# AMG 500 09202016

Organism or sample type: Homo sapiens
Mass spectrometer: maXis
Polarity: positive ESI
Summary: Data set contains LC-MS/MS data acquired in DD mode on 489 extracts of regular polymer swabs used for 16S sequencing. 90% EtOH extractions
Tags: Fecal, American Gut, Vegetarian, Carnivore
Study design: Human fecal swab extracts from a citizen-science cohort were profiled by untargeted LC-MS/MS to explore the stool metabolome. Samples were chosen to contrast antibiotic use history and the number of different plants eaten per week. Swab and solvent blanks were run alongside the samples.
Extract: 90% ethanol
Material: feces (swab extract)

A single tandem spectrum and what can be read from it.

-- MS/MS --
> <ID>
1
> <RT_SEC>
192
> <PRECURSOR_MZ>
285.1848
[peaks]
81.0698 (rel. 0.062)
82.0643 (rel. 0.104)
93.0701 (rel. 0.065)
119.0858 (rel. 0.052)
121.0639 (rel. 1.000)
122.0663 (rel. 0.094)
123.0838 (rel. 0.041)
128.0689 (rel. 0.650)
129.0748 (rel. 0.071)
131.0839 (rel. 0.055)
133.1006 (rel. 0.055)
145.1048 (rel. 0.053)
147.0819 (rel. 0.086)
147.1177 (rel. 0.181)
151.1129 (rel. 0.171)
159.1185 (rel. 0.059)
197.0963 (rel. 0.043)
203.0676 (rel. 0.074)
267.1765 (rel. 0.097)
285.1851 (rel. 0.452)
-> Tentatively Androsta-1,4-Dien-3,17-Dione, CC12C=CC(=O)C=C1CCC1C2CCC2(C)C(=O)CCC12 or a related isomer (C19H24O2, [M+H]+).
